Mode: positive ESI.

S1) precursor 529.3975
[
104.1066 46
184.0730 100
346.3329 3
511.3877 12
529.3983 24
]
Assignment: Candidate ion formulas, none certain: C32H53N2O4+, score 0.80; C25H58N2O7P+, score 0.18. Top candidate: [M+H]+ of C32H52N2O4. Under C32H53N2O4+: fragment formulas: 511.3877 C32H51N2O3+, 104.1066 C5H14NO+. Precursor loses H2O to 511.3877. RT 481 s.

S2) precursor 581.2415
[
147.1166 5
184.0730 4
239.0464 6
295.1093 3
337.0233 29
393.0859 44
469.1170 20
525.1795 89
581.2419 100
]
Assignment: Precursor loses C4H8 to 525.1795. Small ions: 147.1166 C11H15+. RT 482 s.

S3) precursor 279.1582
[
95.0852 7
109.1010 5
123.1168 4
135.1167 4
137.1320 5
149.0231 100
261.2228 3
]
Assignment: [M+H]+ of C16H22O4; a weak lead is Dibutyl phthalate, CCCCOC(=O)c1ccccc1C(=O)OCCCC or something close to it. Likely class: Benzene and substituted derivatives. Confidence 0.51. RT 483 s.
Peaks: m/z 95.0852 C7H11+ (loss of C9H12O4); m/z 109.1010 C8H13+ (loss of C8H10O4); m/z 123.1168 C9H15+ (loss of C7H8O4); m/z 137.1320 C10H17+ (loss of C6H6O4); m/z 149.0231 C8H5O3+ (loss of C8H18O)
Ranked candidates for C16H22O4 [M+H]+: Dibutyl phthalate, CCCCOC(=O)c1ccccc1C(=O)OCCCC (0.51); Diisobutyl phthalate, CC(C)COC(=O)c1ccccc1C(=O)OCC(C)C (0.07); MEHP, CCCCC(CC)COC(=O)c1ccccc1C(=O)O (0.05); something else (0.37)

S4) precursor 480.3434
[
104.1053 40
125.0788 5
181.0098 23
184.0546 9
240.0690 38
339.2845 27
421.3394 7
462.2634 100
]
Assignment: Best ion formula, uncertain: C24H51NO6P+. RT 486 s.

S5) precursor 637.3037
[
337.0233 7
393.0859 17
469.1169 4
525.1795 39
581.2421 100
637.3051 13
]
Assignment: Best ion formula, uncertain: C33H51O8P2+. Another ion of the same compound would help confirm this. Confidence 0.67. RT 487 s.
Peaks: m/z 337.0233 C11H15O8P2+; m/z 393.0859 C15H23O8P2+; m/z 469.1169 C21H27O8P2+ (loss of C12H24); m/z 525.1795 C25H35O8P2+ (loss of C8H16); m/z 581.2421 C29H43O8P2+ (loss of C4H8); m/z 637.3051 C33H51O8P2+ precursor

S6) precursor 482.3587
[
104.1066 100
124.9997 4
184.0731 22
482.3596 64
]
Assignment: Probably LPC O-16:0, C24H52NO6P, as [M+H]+. Confidence 0.84. RT 489 s.
Peaks: m/z 104.1066 C5H14NO+; m/z 124.9997 C2H6O4P+; m/z 184.0731 C5H15NO4P+; m/z 482.3596 C24H53NO6P+ precursor

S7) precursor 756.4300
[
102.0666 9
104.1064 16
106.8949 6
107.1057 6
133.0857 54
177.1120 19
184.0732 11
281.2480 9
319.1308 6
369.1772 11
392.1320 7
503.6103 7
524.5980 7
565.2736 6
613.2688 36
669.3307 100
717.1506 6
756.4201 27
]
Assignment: Small ions: 133.0857 C6H13O3+, 104.1064 C5H14NO+. Possible markers: 133.0857 (polyethylene glycol unit), 104.1064 (choline). RT 490 s.

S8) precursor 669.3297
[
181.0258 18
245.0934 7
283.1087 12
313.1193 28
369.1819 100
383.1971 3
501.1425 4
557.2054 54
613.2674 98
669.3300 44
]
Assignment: Candidate ion formulas, none certain: C41H46N2NaO5+, score 0.11. Precursor loses C4H8 to 613.2674. RT 494 s.

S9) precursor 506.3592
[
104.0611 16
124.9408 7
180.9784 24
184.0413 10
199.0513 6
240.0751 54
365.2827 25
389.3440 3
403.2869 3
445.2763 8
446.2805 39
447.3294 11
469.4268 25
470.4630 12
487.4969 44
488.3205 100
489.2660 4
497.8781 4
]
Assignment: Composition C26H53NO6P+; not identified further. This scan alone may not settle the call. RT 497 s.

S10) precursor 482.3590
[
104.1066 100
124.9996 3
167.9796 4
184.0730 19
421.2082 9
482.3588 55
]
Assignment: Probably LPC O-16:0, C24H52NO6P, as [M+H]+. Confidence 0.83. RT 499 s.
Peaks: m/z 104.1066 C5H14NO+; m/z 184.0730 C5H15NO4P+; m/z 482.3588 C24H53NO6P+ precursor

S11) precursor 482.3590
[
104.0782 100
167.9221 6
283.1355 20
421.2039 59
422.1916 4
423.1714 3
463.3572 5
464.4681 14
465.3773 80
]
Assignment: Composition C24H53NO6P+; not identified further. This scan alone may not settle the call. Some main peaks are unassigned, so the spectrum may be mixed. RT 500 s.

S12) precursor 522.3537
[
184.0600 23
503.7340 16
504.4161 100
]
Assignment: Best ion formula, uncertain: C26H53NO7P+. Some main peaks are unassigned, so the spectrum may be mixed. RT 502 s.

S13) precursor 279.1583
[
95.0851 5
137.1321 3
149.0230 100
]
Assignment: [M+H]+ of C16H22O4; a weak lead is Dibutyl phthalate, CCCCOC(=O)c1ccccc1C(=O)OCCCC or something close to it. Likely class: Benzene and substituted derivatives. Confidence 0.51. RT 511 s.
Peaks: m/z 95.0851 C7H11+ (loss of C9H12O4); m/z 149.0230 C8H5O3+ (loss of C8H18O)
Ranked candidates for C16H22O4 [M+H]+: Dibutyl phthalate, CCCCOC(=O)c1ccccc1C(=O)OCCCC (0.51); Diisobutyl phthalate, CC(C)COC(=O)c1ccccc1C(=O)OCC(C)C (0.07); MEHP, CCCCC(CC)COC(=O)c1ccccc1C(=O)O (0.05); something else (0.37)

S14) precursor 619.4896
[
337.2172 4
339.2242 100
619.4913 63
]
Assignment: Best ion formula, uncertain: C36H68NaO6+. This scan alone may not settle the call. Some main peaks are unassigned, so the spectrum may be mixed. RT 516 s.

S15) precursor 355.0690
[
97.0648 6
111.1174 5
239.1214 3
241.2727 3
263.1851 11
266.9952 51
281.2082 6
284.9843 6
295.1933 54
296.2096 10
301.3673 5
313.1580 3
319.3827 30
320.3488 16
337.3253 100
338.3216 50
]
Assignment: Reads as siloxane background ion. This scan alone may not settle the call. Confidence 0.93. RT 516 s.

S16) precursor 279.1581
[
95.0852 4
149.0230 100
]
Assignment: [M+H]+ of C16H22O4; a weak lead is Dibutyl phthalate, CCCCOC(=O)c1ccccc1C(=O)OCCCC or something close to it. Likely class: Benzene and substituted derivatives. Confidence 0.52. RT 522 s.
Peaks: m/z 95.0852 C7H11+ (loss of C9H12O4); m/z 149.0230 C8H5O3+ (loss of C8H18O)
Ranked candidates for C16H22O4 [M+H]+: Dibutyl phthalate, CCCCOC(=O)c1ccccc1C(=O)OCCCC (0.52); Diisobutyl phthalate, CC(C)COC(=O)c1ccccc1C(=O)OCC(C)C (0.07); MEHP, CCCCC(CC)COC(=O)c1ccccc1C(=O)O (0.05); something else (0.36)

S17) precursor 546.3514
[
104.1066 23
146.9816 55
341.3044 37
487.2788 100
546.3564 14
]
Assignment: A weak lead: LPC 18:0, C26H54NO7P, [M+Na]+. Confidence 0.52. RT 531 s.
Peaks: m/z 104.1066 C5H14NO+; m/z 146.9816 C2H5NaO4P+; m/z 341.3044 C21H41O3+; m/z 487.2788 C23H45NaO7P+ (loss of C3H9N); m/z 546.3564 C26H54NNaO7P+ precursor

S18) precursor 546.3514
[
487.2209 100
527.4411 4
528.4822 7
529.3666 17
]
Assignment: Best ion formula, uncertain: C26H54NNaO7P+. Some main peaks are unassigned, so the spectrum may be mixed. RT 531 s.

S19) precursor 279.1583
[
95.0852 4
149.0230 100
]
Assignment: [M+H]+ of C16H22O4; a weak lead is Dibutyl phthalate, CCCCOC(=O)c1ccccc1C(=O)OCCCC or something close to it. Likely class: Benzene and substituted derivatives. Confidence 0.52. RT 532 s.
Peaks: m/z 149.0230 C8H5O3+ (loss of C8H18O)
Ranked candidates for C16H22O4 [M+H]+: Dibutyl phthalate, CCCCOC(=O)c1ccccc1C(=O)OCCCC (0.52); Diisobutyl phthalate, CC(C)COC(=O)c1ccccc1C(=O)OCC(C)C (0.07); MEHP, CCCCC(CC)COC(=O)c1ccccc1C(=O)O (0.05); something else (0.36)

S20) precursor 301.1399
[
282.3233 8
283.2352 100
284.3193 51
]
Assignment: Best ion formula, uncertain: C16H22NaO4+. This scan alone may not settle the call. Some main peaks are unassigned, so the spectrum may be mixed. RT 536 s.

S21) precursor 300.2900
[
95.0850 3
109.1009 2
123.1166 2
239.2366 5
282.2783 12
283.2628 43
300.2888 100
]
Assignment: [M+H]+ of C18H37NO2; probably Palmitoylethanolamide, CCCCCCCCCCCCCCCC(=O)NCCO or a near isomer. Likely class: Organonitrogen compounds. Confidence 0.74. RT 536 s.
Peaks: m/z 95.0850 C7H11+; m/z 109.1009 C8H13+ (loss of C10H25NO2); m/z 123.1166 C9H15+ (loss of C9H23NO2); m/z 239.2366 C16H31O+ (loss of C2H7NO); m/z 282.2783 C18H36NO+ (loss of H2O); m/z 283.2628 C18H35O2+ (loss of NH3); m/z 300.2888 C18H38NO2+ precursor
Ranked candidates for C18H37NO2 [M+H]+: Palmitoylethanolamide, CCCCCCCCCCCCCCCC(=O)NCCO (0.74); 2-aminoethyl hexadecanoate, CCCCCCCCCCCCCCCC(=O)OCCN (0.04); something else (0.22)

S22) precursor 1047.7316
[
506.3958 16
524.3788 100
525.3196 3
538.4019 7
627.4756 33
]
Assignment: Composition C52H109N2O14P2+; not identified further. This scan alone may not settle the call. Some main peaks are unassigned, so the spectrum may be mixed. RT 541 s.

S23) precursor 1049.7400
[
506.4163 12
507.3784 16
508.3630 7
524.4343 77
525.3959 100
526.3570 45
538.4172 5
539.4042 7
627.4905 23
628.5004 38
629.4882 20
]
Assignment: Best ion formula, uncertain: C52H109N2O14P2+. What was isolated is the M+2 isotope of that ion. RT 543 s.

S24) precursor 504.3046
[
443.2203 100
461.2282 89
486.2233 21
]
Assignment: Best ion formula, uncertain: C23H48NNaO7P+. This scan alone may not settle the call. Some main peaks are unassigned, so the spectrum may be mixed. RT 560 s.

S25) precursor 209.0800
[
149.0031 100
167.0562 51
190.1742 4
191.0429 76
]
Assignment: Best ion formula, uncertain: C11H13O4+. Some main peaks are unassigned, so the spectrum may be mixed. RT 563 s.

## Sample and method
Instrument: LTQ Velos ETD
Method: LC-MS/MS lipidomics, positive mode
Run type: pooled QC
Data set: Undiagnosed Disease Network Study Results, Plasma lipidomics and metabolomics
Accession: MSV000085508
